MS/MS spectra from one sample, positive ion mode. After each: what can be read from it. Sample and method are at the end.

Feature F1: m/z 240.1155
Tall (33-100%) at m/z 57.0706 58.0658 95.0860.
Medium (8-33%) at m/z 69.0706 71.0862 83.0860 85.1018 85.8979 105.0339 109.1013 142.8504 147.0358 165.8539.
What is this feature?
Ion C13H19ClNO+, likely [M+H]+ of C13H18ClNO; structure open. A better scan would help confirm this. Eluted at 7.1 min.
Peaks:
  m/z 109.1013 C8H13+
  m/z 105.0339 C7H5O+
  m/z 95.0860 C7H11+
  m/z 85.1018 C6H13+
  m/z 83.0860 C6H11+
  m/z 71.0862 C5H11+
  m/z 69.0706 C5H9+
  m/z 58.0658 C3H8N+
  m/z 57.0706 C4H9+

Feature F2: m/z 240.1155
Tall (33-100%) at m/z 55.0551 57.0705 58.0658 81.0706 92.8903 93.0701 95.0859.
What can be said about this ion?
Tentative composition C13H19ClNO+. A better scan would help confirm this. Eluted at 7.3 min.
Peaks:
  m/z 95.0859 C7H11+
  m/z 93.0701 C7H9+
  m/z 81.0706 C6H9+
  m/z 58.0658 C3H8N+
  m/z 57.0705 C4H9+
  m/z 55.0551 C4H7+

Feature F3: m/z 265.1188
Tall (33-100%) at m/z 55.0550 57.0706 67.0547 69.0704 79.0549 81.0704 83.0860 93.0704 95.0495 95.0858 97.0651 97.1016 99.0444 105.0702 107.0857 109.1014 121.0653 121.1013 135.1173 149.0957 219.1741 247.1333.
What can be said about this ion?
Composition C13H17N2O4+; not identified further. A better scan would help confirm this. Eluted at 7.2 min.
Peaks:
  m/z 149.0957 C10H13O+
  m/z 135.1173 C10H15+
  m/z 121.1013 C9H13+
  m/z 121.0653 C8H9O+
  m/z 109.1014 C8H13+
  m/z 107.0857 C8H11+
  m/z 105.0702 C8H9+
  m/z 99.0444 C5H7O2+
  m/z 97.1016 C7H13+
  m/z 97.0651 C6H9O+
  m/z 95.0858 C7H11+
  m/z 95.0495 C6H7O+
  m/z 93.0704 C7H9+
  m/z 83.0860 C6H11+
  m/z 81.0704 C6H9+
  m/z 79.0549 C6H7+
  m/z 69.0704 C5H9+
  m/z 67.0547 C5H7+
  m/z 57.0706 C4H9+
  m/z 55.0550 C4H7+

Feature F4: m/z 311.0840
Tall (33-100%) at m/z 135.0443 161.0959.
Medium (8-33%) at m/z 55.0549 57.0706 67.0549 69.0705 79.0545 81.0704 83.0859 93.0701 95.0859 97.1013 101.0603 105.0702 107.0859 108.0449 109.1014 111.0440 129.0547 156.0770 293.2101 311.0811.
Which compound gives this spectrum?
By mass alone: 129.0547 C6H9O3+, 111.0440 C6H7O2+, 109.1014 C8H13+, 108.0449 C6H6NO+, 107.0859 C8H11+, 105.0702 C8H9+, 97.1013 C7H13+, 95.0859 C7H11+, 93.0701 C7H9+, 83.0859 C6H11+, 81.0704 C6H9+, 79.0545 C6H7+. Candidate ion formulas, none certain: C18H16O3P+, score 0.49; C19H16ClO2+, score 0.25. Eluted at 6.8 min.

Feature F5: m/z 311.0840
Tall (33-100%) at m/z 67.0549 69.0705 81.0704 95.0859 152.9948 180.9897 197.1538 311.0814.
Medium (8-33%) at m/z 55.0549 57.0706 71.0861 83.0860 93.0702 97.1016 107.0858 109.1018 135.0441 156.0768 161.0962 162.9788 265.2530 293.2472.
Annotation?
By mass alone: 107.0858 C8H11+, 97.1016 C7H13+, 95.0859 C7H11+, 93.0702 C7H9+, 83.0860 C6H11+. Eluted at 7.3 min.

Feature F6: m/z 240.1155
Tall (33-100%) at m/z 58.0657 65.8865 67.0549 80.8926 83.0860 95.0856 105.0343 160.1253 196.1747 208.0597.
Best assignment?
Tentative composition C13H19ClNO+. A better scan would help confirm this. Eluted at 7.2 min.
Peaks:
  m/z 160.1253 C12H16+•
  m/z 105.0343 C7H5O+
  m/z 95.0856 C7H11+
  m/z 83.0860 C6H11+
  m/z 67.0549 C5H7+
  m/z 58.0657 C3H8N+

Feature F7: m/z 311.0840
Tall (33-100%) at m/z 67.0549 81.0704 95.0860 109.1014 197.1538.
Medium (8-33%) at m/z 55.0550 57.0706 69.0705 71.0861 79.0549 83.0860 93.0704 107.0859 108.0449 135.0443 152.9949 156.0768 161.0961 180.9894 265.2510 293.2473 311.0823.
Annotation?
By mass alone: 109.1014 C8H13+, 108.0449 C6H6NO+, 107.0859 C8H11+, 95.0860 C7H11+, 93.0704 C7H9+, 83.0860 C6H11+. Eluted at 7.3 min.

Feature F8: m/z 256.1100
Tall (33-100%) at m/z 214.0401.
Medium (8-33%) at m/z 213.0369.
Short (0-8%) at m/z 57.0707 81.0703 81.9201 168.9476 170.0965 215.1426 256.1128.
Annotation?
By mass alone: 170.0965 C12H12N+, 81.0703 C6H9+. Eluted at 7.0 min.

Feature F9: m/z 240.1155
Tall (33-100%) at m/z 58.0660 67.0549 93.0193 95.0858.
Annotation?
Tentative composition C13H19ClNO+. A better scan would help confirm this. Eluted at 7.0 min.
Peaks:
  m/z 95.0858 C7H11+
  m/z 67.0549 C5H7+
  m/z 58.0660 C3H8N+

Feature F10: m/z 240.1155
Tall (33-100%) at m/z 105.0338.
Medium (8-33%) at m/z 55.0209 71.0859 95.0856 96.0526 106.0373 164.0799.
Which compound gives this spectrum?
Tentative composition C13H19ClNO+. A better scan would help confirm this. Eluted at 6.8 min.
Peaks:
  m/z 105.0338 C7H5O+
  m/z 95.0856 C7H11+
  m/z 71.0859 C5H11+

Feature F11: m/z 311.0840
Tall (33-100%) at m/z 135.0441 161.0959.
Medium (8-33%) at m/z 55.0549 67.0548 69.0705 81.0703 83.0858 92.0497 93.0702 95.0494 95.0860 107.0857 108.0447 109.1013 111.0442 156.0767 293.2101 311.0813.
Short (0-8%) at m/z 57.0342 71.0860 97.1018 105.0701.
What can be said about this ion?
Candidate ion formulas, none certain: C18H16O3P+, score 0.59; C19H16ClO2+, score 0.27. Under C18H16O3P+: main product ions: 107.0857 C8H11+, 105.0701 C8H9+, 93.0702 C7H9+, 81.0703 C6H9+, 69.0705 C5H9+, 67.0548 C5H7+, 55.0549 C4H7+. Eluted at 6.8 min.

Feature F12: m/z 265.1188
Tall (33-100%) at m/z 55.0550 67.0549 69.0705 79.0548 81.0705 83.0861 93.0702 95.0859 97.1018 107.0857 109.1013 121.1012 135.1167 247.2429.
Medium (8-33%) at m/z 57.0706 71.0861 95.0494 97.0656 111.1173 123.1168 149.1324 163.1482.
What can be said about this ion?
Composition C13H17N2O4+; not identified further. A better scan would help confirm this. Eluted at 6.9 min.
Peaks:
  m/z 149.1324 C11H17+
  m/z 135.1167 C10H15+
  m/z 123.1168 C9H15+
  m/z 121.1012 C9H13+
  m/z 109.1013 C8H13+
  m/z 107.0857 C8H11+
  m/z 97.1018 C7H13+
  m/z 97.0656 C6H9O+
  m/z 95.0859 C7H11+
  m/z 95.0494 C6H7O+
  m/z 93.0702 C7H9+
  m/z 83.0861 C6H11+
  m/z 81.0705 C6H9+
  m/z 79.0548 C6H7+
  m/z 71.0861 C5H11+
  m/z 69.0705 C5H9+
  m/z 67.0549 C5H7+
  m/z 57.0706 C4H9+
  m/z 55.0550 C4H7+

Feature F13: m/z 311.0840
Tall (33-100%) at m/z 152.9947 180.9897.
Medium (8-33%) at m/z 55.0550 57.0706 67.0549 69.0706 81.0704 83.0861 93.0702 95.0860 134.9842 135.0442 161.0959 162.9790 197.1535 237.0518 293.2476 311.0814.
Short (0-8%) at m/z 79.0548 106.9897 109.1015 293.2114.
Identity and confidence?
By mass alone: 109.1015 C8H13+, 95.0860 C7H11+, 93.0702 C7H9+, 81.0704 C6H9+. Eluted at 7.3 min.

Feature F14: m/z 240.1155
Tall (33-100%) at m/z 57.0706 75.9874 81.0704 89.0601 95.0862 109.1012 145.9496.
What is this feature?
Tentative composition C13H19ClNO+. A better scan would help confirm this. Eluted at 7.3 min.
Peaks:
  m/z 109.1012 C8H13+
  m/z 95.0862 C7H11+
  m/z 81.0704 C6H9+
  m/z 57.0706 C4H9+

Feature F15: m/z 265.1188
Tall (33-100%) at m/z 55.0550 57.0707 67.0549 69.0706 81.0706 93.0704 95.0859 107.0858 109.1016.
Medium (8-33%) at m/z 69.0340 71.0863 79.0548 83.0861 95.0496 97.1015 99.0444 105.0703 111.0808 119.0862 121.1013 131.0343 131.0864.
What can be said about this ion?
Composition C13H17N2O4+; not identified further. A better scan would help confirm this. Eluted at 7.3 min.
Peaks:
  m/z 131.0864 C10H11+
  m/z 131.0343 C5H7O4+
  m/z 121.1013 C9H13+
  m/z 119.0862 C9H11+
  m/z 111.0808 C7H11O+
  m/z 109.1016 C8H13+
  m/z 107.0858 C8H11+
  m/z 105.0703 C8H9+
  m/z 99.0444 C5H7O2+
  m/z 97.1015 C7H13+
  m/z 95.0859 C7H11+
  m/z 95.0496 C6H7O+
  m/z 93.0704 C7H9+
  m/z 83.0861 C6H11+
  m/z 81.0706 C6H9+
  m/z 79.0548 C6H7+
  m/z 71.0863 C5H11+
  m/z 69.0706 C5H9+
  m/z 69.0340 C4H5O+
  m/z 67.0549 C5H7+
  m/z 57.0707 C4H9+
  m/z 55.0550 C4H7+

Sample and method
Source given for the study: chemicals
Mass spectrometer: Q Exactive Plus
Study design: Swabs were taken from surfaces such as door handles, a microwave door, a stair handrail, taps and a water fountain, and analysed by LC-MS. The design compares surface types, with blanks, pooled QC and a standard mix as controls.
Preparation in this study: Surface swabs extracted and analysed by LC-MS on a Q Exactive Plus, positive mode.
Material: surface swab
Setting: door handle
Method: positive mode, Q Exactive Plus
Door handle site: E
Dataset: 06242021-swab-project- -run-by
MassIVE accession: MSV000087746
